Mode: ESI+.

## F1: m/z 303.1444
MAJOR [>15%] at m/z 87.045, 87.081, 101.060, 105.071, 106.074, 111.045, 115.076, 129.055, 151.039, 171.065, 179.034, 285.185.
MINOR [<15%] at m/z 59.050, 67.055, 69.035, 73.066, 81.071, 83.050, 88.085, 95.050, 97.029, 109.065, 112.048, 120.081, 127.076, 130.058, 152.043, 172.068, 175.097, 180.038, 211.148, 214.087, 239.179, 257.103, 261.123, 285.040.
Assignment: Likely formula C14H22O7 ([M+H]+, ion C14H23O7+). Another ion of the same compound would help confirm this. (p = 0.76). It comes off at 7.9 min.
Fragment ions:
- 59.050 C3H7O+
- 67.055 C5H7+
- 69.035 C4H5O+
- 73.066 C4H9O+
- 81.071 C6H9+
- 83.050 C5H7O+
- 87.045 C4H7O2+
- 87.081 C5H11O+
- 95.050 C6H7O+
- 97.029 C5H5O2+
- 101.060 C5H9O2+
- 105.071 C8H9+
- 109.065 C7H9O+
- 111.045 C6H7O2+
- 115.076 C6H11O2+
- 127.076 C7H11O2+
- 129.055 C6H9O3+
- 151.039 C8H7O3+
- 171.065 C8H11O4+
- 175.097 C8H15O4+
- 257.103 C12H17O6+ (C2H6O lost)

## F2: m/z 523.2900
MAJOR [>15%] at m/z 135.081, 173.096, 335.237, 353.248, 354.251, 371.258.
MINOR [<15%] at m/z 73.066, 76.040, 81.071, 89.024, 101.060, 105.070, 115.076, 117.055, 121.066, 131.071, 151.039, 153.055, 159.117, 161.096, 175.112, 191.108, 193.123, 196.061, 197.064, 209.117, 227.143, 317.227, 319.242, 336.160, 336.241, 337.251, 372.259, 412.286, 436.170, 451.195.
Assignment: Likely formula C28H42O9 ([M+H]+, ion C28H43O9+). Class: Steroids and steroid derivatives. (p = 0.73). It comes off at 8.0 min.
Fragment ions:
- 73.066 C4H9O+
- 81.071 C6H9+
- 89.024 C3H5O3+
- 101.060 C5H9O2+
- 105.070 C8H9+
- 115.076 C6H11O2+
- 117.055 C5H9O3+
- 131.071 C6H11O3+
- 151.039 C8H7O3+
- 153.055 C8H9O3+
- 159.117 C12H15+
- 161.096 C11H13O+
- 173.096 C12H13O+
- 175.112 C12H15O+
- 191.108 C12H15O2+
- 193.123 C12H17O2+
- 209.117 C12H17O3+
- 227.143 C16H19O+
- 353.248 C24H33O2+
- 371.258 C24H35O3+
- 451.195 C23H31O9+ (C5H12 lost)

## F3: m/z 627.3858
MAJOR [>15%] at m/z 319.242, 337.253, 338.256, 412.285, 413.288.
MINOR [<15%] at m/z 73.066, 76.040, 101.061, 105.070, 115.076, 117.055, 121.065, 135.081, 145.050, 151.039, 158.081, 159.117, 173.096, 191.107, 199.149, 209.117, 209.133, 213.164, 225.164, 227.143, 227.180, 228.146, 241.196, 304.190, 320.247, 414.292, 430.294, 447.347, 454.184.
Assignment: Tentative composition C32H55N2O10+. (p = 0.65). It comes off at 8.0 min.
Fragment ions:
- 76.040 C2H6NO2+
- 145.050 C6H9O4+
- 158.081 C7H12NO3+
- 173.096 C12H13O+
- 209.133 C16H17+
- 213.164 C16H21+
- 227.143 C16H19O+
- 319.242 C24H31+
- 337.253 C24H33O+
- 412.285 C23H40O6+•

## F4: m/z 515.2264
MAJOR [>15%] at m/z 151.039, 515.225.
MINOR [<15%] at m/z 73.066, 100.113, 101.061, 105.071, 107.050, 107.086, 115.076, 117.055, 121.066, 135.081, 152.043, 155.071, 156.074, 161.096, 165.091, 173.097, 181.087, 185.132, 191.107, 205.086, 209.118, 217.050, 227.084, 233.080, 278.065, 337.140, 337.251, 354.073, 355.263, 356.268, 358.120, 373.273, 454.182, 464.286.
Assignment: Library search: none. Formula: undetermined. Fragments with one fitting formula: 117.055 C5H9O3+, 115.076 C6H11O2+, 105.071 C8H9+, 101.061 C5H9O2+, 73.066 C4H9O+. It comes off at 8.0 min.

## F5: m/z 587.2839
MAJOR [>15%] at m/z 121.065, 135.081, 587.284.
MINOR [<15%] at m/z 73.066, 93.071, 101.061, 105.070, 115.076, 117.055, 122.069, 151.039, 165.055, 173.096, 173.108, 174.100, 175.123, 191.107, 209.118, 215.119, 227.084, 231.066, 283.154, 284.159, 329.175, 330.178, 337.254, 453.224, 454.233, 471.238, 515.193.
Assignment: Likely formula C30H44O10 ([M+Na]+, ion C30H44NaO10+). Class: Benzene and substituted derivatives. Another ion of the same compound would help confirm this. (p = 0.87). It comes off at 8.0 min.
Fragment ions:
- 173.096 C12H13O+
- 209.118 C12H17O3+
- 283.154 C15H23O5+
- 453.224 C25H34NaO6+
- 587.284 C30H44NaO10+ precursor

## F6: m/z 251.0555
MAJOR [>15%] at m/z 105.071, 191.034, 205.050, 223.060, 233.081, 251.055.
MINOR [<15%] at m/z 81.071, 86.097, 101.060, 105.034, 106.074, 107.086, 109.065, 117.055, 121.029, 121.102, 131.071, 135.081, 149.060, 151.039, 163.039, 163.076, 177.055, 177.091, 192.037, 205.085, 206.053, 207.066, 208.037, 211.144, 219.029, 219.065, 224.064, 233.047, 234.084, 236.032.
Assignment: Likely formula C12H10O6 ([M+H]+, ion C12H11O6+). (p = 0.77). It comes off at 8.0 min.
Fragment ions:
- 105.034 C7H5O+
- 105.071 C8H9+
- 121.029 C7H5O2+
- 151.039 C8H7O3+
- 163.076 C10H11O2+ (C2O4 lost)
- 177.055 C10H9O3+ (C2H2O3 lost)
- 191.034 C10H7O4+ (C2H4O2 lost)
- 205.050 C11H9O4+ (CH2O2 lost)
- 207.066 C11H11O4+ (CO2 lost)
- 208.037 C10H8O5+•
- 219.029 C11H7O5+ (CH4O lost)
- 223.060 C11H11O5+ (CO lost)
- 236.032 C11H8O6+•
- 251.055 C12H11O6+ precursor

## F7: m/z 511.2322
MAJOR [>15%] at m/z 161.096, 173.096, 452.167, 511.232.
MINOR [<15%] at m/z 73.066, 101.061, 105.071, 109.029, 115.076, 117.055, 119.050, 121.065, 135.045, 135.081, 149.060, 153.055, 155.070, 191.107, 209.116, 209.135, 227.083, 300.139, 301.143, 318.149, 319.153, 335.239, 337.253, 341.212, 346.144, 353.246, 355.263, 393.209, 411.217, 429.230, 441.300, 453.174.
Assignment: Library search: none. Formula: undetermined. Fragments with one fitting formula: 153.055 C8H9O3+, 117.055 C5H9O3+, 109.029 C6H5O2+, 105.071 C8H9+, 101.061 C5H9O2+, 73.066 C4H9O+. It comes off at 8.0 min.

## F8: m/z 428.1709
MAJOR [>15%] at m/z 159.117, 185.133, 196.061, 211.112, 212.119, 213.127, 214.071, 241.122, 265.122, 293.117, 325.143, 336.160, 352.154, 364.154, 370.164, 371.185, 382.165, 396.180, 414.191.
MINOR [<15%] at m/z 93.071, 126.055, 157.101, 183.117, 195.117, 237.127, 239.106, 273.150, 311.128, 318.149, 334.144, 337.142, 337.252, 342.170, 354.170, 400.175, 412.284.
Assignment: Probably not a sample metabolite as such: calcium adduct ion, CaC17H30N3O7+. (p = 0.65). It comes off at 8.1 min.

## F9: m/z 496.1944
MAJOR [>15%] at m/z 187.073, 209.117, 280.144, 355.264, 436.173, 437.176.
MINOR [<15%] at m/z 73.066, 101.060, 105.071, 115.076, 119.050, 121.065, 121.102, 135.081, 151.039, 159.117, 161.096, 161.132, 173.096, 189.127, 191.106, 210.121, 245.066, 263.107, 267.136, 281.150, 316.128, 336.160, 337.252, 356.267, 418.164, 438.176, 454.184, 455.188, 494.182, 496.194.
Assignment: Likely formula C25H31NO8 ([M+Na]+, ion C25H31NNaO8+). A better scan would help confirm this. (p = 0.88). It comes off at 8.1 min.
Fragment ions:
- 73.066 C4H9O+
- 101.060 C5H9O2+
- 105.071 C8H9+
- 115.076 C6H11O2+
- 119.050 C8H7O+
- 121.102 C9H13+
- 159.117 C12H15+
- 161.096 C11H13O+
- 161.132 C12H17+
- 173.096 C12H13O+
- 187.073 C10H12NaO2+
- 189.127 C13H17O+
- 209.117 C12H17O3+
- 245.066 C10H13O7+
- 263.107 C18H15O2+
- 267.136 C16H20NaO2+
- 280.144 C17H21NaO2+•
- 418.164 C23H25NNaO5+ (C2H6O3 lost)
- 436.173 C23H27NNaO6+ (C2H4O2 lost)
- 454.184 C23H29NNaO7+ (C2H2O lost)
- 496.194 C25H31NNaO8+ precursor

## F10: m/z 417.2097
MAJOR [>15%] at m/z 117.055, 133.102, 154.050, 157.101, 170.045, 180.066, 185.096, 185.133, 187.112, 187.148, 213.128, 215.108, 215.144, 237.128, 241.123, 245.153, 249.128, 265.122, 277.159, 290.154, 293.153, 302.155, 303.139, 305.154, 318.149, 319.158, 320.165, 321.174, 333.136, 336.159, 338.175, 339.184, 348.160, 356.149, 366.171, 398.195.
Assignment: Tentative composition C23H30NO6+. The selected precursor is its M+1 isotope peak. (p = 0.72). It comes off at 8.1 min.

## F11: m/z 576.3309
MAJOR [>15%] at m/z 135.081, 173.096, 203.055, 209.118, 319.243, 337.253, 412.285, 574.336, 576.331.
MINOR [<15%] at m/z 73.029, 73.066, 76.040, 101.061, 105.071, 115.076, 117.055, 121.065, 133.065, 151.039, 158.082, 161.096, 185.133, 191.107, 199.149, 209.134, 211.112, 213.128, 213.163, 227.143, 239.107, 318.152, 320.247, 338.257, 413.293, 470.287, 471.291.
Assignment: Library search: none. Formula: undetermined. Fragments with one fitting formula: 158.082 C7H12NO3+, 117.055 C5H9O3+, 115.076 C6H11O2+, 105.071 C8H9+, 101.061 C5H9O2+, 76.040 C2H6NO2+, 73.066 C4H9O+, 73.029 C3H5O2+. It comes off at 8.1 min.

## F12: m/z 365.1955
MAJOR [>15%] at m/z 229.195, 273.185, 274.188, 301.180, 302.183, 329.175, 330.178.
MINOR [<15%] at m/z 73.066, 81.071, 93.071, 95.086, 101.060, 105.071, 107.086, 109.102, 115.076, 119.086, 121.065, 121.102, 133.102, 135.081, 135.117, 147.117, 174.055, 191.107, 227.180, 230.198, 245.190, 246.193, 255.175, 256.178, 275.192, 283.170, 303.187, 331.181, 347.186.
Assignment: Tentative composition C20H29O6+. (p = 0.71). It comes off at 8.1 min.
Fragment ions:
- 95.086 C7H11+
- 105.071 C8H9+
- 115.076 C6H11O2+
- 147.117 C11H15+
- 227.180 C17H23+
- 229.195 C17H25+
- 245.190 C17H25O+
- 255.175 C18H23O+
- 273.185 C18H25O2+ (C2H4O4 lost)
- 301.180 C19H25O3+ (CH2O2 + H2O lost)
- 329.175 C20H25O4+ (2 H2O lost)
- 347.186 C20H27O5+ (H2O lost)
Ranked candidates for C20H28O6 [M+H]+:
- Gibberellin A100, C=C1C(O)C23CC1(O)CCC2C1(C)CCCC(C)(C(=O)O)C1C3C(=O)O (0.07)
- C=C1CCC2C(C)(C(=O)O)CCCC2(C)C1CCC(=CC(=O)O)C(=O)O (0.03)
- other (0.90)

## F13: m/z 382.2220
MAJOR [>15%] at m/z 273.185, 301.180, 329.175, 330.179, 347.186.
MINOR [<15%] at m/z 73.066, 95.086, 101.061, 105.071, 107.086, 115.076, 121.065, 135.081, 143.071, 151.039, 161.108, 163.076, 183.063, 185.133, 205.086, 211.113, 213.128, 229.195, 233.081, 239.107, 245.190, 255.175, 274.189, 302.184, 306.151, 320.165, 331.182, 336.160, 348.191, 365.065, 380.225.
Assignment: Likely formula C20H28O6 ([M+NH4]+, ion C20H32NO6+). Class: Prenol lipids. (p = 0.83). It comes off at 8.2 min.
Fragment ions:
- 101.061 C5H9O2+
- 105.071 C8H9+
- 115.076 C6H11O2+
- 151.039 C8H7O3+
- 163.076 C10H11O2+
- 229.195 C17H25+
- 273.185 C18H25O2+
- 301.180 C19H25O3+ (CH7NO3 lost)
- 329.175 C20H25O4+ (2 H2O + NH3 lost)
- 347.186 C20H27O5+ (H2O + NH3 lost)

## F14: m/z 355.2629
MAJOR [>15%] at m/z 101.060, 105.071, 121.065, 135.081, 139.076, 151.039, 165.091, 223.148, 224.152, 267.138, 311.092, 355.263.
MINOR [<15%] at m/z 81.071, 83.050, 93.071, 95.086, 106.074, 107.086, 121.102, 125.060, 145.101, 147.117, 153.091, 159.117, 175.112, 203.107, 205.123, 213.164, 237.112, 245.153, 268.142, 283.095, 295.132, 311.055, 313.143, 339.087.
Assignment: Tentative composition C24H35O2+. (p = 0.89). It comes off at 8.2 min.
Fragment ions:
- 81.071 C6H9+
- 83.050 C5H7O+
- 93.071 C7H9+
- 95.086 C7H11+
- 101.060 C5H9O2+
- 105.071 C8H9+
- 107.086 C8H11+
- 121.102 C9H13+
- 125.060 C7H9O2+
- 139.076 C8H11O2+
- 145.101 C11H13+
- 147.117 C11H15+
- 153.091 C9H13O2+
- 159.117 C12H15+
- 165.091 C10H13O2+
- 175.112 C12H15O+
- 203.107 C13H15O2+
- 205.123 C13H17O2+
- 213.164 C16H21+
- 223.148 C17H19+
- 245.153 C16H21O2+
- 355.263 C24H35O2+ precursor

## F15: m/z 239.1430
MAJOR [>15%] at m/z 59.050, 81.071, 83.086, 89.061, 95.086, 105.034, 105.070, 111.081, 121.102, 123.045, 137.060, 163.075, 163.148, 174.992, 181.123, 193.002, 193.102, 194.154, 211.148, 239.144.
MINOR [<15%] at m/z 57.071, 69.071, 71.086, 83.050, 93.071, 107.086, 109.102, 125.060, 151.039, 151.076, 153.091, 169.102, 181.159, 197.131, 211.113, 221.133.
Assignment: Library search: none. Formula: undetermined. Precursor loses H2O to 221.133, CO to 211.148, C2H4 to 211.113, C2H6O to 193.102. Fragments with one fitting formula: 169.102 C13H13+, 163.148 C12H19+, 121.102 C9H13+, 111.081 C7H11O+, 109.102 C8H13+, 107.086 C8H11+, 105.070 C8H9+, 95.086 C7H11+, 93.071 C7H9+, 89.061 C4H9O2+, 83.086 C6H11+, 83.050 C5H7O+, 81.071 C6H9+, 71.086 C5H11+, 69.071 C5H9+. Possible markers: 89.061 (polyethylene glycol unit). It comes off at 8.2 min.

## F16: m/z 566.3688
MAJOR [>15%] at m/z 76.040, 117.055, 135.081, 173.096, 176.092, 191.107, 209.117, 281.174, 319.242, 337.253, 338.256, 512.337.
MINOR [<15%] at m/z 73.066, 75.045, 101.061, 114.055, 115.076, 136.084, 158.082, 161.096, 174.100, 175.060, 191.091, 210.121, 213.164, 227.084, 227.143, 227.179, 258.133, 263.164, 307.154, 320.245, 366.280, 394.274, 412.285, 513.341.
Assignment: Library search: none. Formula: undetermined. Precursor loses 3 H2O to 512.337. Fragments with one fitting formula: 158.082 C7H12NO3+, 117.055 C5H9O3+, 114.055 C5H8NO2+, 101.061 C5H9O2+, 76.040 C2H6NO2+, 75.045 C3H7O2+, 73.066 C4H9O+. It comes off at 8.2 min.

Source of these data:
Species: Fusarium fujikuroi
MS platform: Q Exactive
Treatment: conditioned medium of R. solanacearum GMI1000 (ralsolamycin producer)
Material: culture extract
Medium: low-nitrogen ICI medium (6 mM NH4NO3)
Study: Fusarium
